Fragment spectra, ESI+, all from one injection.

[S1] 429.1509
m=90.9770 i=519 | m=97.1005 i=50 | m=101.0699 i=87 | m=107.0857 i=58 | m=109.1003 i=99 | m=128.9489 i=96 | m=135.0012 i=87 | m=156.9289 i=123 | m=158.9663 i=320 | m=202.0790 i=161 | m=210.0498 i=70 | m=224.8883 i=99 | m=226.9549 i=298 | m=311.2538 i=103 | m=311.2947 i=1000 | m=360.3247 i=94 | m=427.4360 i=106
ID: By mass alone: 109.1003 C8H13+, 107.0857 C8H11+, 97.1005 C7H13+. It comes off at 6.3 min.

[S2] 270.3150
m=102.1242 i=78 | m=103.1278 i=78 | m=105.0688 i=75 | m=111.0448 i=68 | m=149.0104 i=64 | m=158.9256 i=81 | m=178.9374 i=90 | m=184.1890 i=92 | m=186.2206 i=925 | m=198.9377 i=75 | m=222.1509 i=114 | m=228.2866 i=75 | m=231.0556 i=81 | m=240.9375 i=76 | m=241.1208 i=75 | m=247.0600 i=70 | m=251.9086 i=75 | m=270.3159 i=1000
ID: Best ion formula, uncertain: C18H40N+. Likely class: Organonitrogen compounds. (p = 0.82). It comes off at 5.2 min.
Peak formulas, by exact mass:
- 186.2206 = C12H28N+
- 270.3159 = C18H40N+ precursor

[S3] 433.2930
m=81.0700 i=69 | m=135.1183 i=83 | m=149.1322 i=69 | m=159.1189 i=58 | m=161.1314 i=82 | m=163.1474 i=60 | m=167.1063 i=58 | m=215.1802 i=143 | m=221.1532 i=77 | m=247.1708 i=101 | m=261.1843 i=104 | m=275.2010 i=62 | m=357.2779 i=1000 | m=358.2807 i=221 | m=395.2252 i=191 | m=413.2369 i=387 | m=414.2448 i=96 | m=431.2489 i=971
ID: Composition C24H42NaO5+; not identified further. This ion alone may not settle the call. It comes off at 5.9 min.

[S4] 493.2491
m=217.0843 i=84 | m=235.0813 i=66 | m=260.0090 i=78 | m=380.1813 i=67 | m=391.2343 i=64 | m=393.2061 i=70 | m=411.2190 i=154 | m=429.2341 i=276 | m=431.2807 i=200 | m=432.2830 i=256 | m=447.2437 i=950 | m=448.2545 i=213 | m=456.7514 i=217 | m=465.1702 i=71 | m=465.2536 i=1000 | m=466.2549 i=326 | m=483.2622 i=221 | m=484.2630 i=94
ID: Mass differences fit CO to 465.2536, CH2O2 to 447.2437, CH2O2 + H2O to 429.2341. It comes off at 4.9 min.

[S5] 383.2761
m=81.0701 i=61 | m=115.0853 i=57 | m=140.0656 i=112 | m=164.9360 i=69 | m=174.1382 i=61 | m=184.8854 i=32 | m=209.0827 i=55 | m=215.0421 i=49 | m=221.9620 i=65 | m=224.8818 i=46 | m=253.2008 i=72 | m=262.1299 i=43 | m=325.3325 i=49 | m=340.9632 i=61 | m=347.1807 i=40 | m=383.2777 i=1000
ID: Best ion formula, uncertain: C20H40NaO5+. This ion alone may not settle the call. It comes off at 6.2 min.

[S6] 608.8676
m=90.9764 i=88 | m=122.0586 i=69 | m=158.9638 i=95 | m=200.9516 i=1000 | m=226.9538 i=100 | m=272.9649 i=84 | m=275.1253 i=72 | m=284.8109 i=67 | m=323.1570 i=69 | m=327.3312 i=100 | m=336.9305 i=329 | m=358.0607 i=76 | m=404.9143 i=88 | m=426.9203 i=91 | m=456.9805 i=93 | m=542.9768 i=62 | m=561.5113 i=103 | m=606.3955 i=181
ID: Reads as inorganic or metal-containing ion. (p = 0.65). It comes off at 6.6 min.

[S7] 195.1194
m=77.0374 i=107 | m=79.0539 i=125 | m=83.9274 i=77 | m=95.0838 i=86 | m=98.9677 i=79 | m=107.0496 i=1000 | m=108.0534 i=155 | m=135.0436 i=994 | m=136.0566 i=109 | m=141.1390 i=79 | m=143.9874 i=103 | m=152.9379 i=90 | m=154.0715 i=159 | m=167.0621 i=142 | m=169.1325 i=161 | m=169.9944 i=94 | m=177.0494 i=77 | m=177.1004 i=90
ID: By mass alone: 79.0539 C6H7+. It comes off at 4.8 min.

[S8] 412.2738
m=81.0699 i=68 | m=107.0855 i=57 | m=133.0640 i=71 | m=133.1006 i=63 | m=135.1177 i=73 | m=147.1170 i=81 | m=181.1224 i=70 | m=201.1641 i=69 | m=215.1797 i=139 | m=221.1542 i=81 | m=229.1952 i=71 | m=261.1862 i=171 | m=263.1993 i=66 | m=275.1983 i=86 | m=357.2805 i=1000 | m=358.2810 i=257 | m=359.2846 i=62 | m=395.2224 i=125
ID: By mass alone: 147.1170 C11H15+, 135.1177 C10H15+, 133.1006 C10H13+, 107.0855 C8H11+, 81.0699 C6H9+. It comes off at 5.9 min.

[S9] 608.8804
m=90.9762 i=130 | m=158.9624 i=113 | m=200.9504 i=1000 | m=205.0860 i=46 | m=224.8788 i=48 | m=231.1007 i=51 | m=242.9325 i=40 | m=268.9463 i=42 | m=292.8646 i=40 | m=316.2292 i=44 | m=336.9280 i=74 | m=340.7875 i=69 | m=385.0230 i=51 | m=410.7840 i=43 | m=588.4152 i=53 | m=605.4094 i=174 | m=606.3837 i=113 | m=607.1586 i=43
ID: Reads as inorganic or metal-containing ion. (p = 0.65). It comes off at 6.7 min.

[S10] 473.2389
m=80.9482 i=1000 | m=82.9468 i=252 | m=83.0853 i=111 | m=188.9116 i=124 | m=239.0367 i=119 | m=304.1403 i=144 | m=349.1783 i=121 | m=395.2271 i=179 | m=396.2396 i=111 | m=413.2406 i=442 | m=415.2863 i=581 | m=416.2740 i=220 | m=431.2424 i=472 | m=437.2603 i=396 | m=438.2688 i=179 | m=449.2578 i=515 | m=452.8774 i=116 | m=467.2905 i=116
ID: Mass differences fit HCl to 437.2603. By mass alone: 83.0853 C6H11+. It comes off at 6.0 min.

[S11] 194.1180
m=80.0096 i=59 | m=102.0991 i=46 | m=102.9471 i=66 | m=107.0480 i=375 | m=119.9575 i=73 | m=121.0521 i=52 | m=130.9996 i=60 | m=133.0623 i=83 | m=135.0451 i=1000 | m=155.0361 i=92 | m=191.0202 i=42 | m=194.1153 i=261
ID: Best ion formula, uncertain: C11H16NO2+. It comes off at 5.0 min.

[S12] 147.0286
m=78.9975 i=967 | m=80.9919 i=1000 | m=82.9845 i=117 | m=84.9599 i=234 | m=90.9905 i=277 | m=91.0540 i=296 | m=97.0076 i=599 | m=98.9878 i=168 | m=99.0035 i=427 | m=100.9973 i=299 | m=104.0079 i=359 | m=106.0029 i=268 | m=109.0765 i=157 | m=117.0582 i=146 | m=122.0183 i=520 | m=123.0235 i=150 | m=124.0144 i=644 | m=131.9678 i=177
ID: No confident match or formula. It comes off at 4.6 min.

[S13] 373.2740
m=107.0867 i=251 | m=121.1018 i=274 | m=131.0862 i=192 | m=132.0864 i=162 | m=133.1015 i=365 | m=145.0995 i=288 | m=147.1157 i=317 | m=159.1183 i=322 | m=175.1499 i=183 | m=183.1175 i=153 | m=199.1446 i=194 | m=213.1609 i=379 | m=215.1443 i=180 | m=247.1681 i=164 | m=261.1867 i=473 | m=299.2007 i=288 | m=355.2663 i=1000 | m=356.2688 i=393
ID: Composition C24H37O3+; not identified further. It comes off at 5.6 min.

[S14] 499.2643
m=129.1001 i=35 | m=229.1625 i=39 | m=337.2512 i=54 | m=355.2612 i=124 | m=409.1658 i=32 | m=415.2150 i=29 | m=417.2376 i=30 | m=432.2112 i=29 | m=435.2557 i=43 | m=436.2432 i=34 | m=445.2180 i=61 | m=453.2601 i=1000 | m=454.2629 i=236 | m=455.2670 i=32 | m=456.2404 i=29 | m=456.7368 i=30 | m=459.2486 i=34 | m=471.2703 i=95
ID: Best ion formula, uncertain: C27H40NaO7+. A better scan would help confirm this. (p = 0.75). It comes off at 4.9 min.
Peak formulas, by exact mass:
- 445.2180 = C23H34NaO7+
- 453.2601 = C26H38NaO5+
- 471.2703 = C26H40NaO6+

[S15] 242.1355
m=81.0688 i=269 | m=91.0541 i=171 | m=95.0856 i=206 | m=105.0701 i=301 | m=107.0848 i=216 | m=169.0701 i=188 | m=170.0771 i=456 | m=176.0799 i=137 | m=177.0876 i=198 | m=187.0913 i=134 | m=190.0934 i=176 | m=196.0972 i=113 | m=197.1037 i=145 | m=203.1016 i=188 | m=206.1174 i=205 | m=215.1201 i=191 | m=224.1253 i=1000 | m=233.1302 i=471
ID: Mass differences fit H2O to 224.1253. It comes off at 4.9 min.

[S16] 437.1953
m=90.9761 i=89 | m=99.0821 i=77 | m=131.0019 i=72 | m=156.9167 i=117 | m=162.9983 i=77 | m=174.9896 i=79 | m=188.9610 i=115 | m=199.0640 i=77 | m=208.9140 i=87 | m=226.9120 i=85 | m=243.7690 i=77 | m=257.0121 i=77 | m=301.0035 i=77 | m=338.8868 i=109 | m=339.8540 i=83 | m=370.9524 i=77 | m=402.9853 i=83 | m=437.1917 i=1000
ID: Best ion formula, uncertain: C24H30NaO6+. A better scan would help confirm this. It comes off at 5.5 min.

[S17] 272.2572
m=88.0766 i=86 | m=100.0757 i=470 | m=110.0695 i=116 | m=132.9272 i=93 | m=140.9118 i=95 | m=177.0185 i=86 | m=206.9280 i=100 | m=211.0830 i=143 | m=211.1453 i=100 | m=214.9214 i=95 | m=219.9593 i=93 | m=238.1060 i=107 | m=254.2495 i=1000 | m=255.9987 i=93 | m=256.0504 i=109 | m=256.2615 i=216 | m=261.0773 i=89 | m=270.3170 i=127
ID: Composition C16H34NO2+; not identified further. A better scan would help confirm this. It comes off at 4.5 min.

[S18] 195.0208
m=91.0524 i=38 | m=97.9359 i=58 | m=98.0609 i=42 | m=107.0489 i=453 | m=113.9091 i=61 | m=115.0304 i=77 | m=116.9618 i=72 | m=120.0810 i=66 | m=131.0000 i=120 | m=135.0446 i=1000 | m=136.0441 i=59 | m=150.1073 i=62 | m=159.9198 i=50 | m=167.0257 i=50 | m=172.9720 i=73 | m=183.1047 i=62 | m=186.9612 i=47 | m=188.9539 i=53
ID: Tentative formulas, best first: C10H8ClO2+ (36% of fragment height). Assuming C10H8ClO2+: main product ions: 167.0257 C9H8ClO+, 135.0446 C8H7O2+, 107.0489 C7H7O+. It comes off at 4.7 min.

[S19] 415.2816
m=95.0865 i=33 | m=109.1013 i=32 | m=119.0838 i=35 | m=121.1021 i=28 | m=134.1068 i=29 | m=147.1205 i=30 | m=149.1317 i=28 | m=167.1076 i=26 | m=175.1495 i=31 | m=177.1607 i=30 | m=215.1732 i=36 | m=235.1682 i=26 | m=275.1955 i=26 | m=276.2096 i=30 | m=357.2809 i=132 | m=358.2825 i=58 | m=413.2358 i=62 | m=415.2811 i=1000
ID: [M+Na]+ of C24H40O4; a weak lead is ChenoDeoxyCholic acid, CC(CCC(=O)O)C1CCC2C3C(O)CC4CC(O)CCC4(C)C3CCC12C or something close to it. Likely class: Steroids and steroid derivatives. (p = 0.68). It comes off at 5.9 min.
Chance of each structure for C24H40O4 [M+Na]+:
- Deoxycholic acid, CC(CCC(=O)O)C1CCC2C3CCC4CC(O)CCC4(C)C3CC(O)C12C, p=0.07
- ChenoDeoxyCholic acid, CC(CCC(=O)O)C1CCC2C3C(O)CC4CC(O)CCC4(C)C3CCC12C, p=0.04
- Hyodeoxycholic acid, CC(CCC(=O)O)C1CCC2C3CC(O)C4CC(O)CCC4(C)C3CCC12C, p=0.04
- 1beta,3alpha-Dihydroxy-5beta-cholan-24-oic Acid, CC(CCC(=O)O)C1CCC2C3CCC4CC(O)CC(O)C4(C)C3CCC12C, p=0.04
- something else, p=0.81
Peak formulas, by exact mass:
- 109.1013 = C8H13+
- 121.1021 = C9H13+
- 149.1317 = C11H17+
- 167.1076 = C10H15O2+
- 276.2096 = C18H28O2+•
- 357.2809 = C24H37O2+
- 415.2811 = C24H40NaO4+ precursor

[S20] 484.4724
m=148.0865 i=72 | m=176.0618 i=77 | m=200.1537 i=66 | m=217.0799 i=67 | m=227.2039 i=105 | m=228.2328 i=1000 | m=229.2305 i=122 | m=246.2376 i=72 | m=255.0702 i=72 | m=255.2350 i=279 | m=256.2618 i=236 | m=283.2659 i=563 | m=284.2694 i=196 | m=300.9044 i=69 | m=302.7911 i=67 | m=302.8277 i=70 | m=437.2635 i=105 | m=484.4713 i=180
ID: Composition C30H62NO3+; not identified further. It comes off at 6.6 min.

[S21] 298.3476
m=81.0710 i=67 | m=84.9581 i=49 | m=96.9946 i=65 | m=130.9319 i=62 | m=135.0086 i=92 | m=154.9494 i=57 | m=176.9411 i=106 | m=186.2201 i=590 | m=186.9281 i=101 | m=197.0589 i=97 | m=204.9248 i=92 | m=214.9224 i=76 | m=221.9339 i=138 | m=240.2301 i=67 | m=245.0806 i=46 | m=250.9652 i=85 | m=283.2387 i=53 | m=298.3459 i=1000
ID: Best ion formula, uncertain: C20H44N+. A better scan would help confirm this. It comes off at 5.8 min.

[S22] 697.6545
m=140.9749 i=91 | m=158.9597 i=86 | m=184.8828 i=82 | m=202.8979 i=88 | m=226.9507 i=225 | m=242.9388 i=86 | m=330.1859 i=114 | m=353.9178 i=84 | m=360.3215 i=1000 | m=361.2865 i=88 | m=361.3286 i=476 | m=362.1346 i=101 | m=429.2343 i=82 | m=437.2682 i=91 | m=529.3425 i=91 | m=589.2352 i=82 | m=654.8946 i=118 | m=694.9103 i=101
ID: Best ion formula, uncertain: C44H86N2NaO2+. A better scan would help confirm this. It comes off at 6.5 min.

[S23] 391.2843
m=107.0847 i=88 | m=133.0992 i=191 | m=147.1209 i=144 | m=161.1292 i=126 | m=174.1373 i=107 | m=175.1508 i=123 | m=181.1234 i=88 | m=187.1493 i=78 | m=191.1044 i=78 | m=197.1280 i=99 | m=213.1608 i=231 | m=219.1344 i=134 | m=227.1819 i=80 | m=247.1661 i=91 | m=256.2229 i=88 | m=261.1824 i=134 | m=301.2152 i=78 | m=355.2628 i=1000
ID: Composition C24H39O4+; not identified further. It comes off at 4.8 min.

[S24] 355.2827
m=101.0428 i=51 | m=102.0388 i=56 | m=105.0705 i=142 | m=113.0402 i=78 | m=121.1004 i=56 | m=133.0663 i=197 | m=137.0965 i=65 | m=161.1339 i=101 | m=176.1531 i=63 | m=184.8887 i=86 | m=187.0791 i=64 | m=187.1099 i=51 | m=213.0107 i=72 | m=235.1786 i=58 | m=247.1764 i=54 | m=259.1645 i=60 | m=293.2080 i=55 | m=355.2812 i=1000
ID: By mass alone: 137.0965 C9H13O+, 121.1004 C9H13+, 105.0705 C8H9+. It comes off at 6.7 min.

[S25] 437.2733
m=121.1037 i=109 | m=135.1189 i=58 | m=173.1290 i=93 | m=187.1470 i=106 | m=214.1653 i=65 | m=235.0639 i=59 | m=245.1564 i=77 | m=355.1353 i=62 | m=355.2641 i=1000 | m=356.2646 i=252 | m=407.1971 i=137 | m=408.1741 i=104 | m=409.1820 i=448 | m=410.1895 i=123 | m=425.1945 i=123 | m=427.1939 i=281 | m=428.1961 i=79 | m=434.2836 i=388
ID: Best ion formula, uncertain: C25H41O4S+. A better scan would help confirm this. Much of the strong signal is not assigned to this ion. It comes off at 4.9 min.

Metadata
Organism: Peptoniphilus sp. oral taxon 386
Acquired on: maXis
Sample metadata: method: polar C18 reverse phase, positive ESI, maXis Q-ToF; extract: methanol; time: 72 h anaerobic incubation; medium: reinforced clostridial medium with bile salts; strain: Peptoniphilus sp. F0131; material: bacterial culture
Project: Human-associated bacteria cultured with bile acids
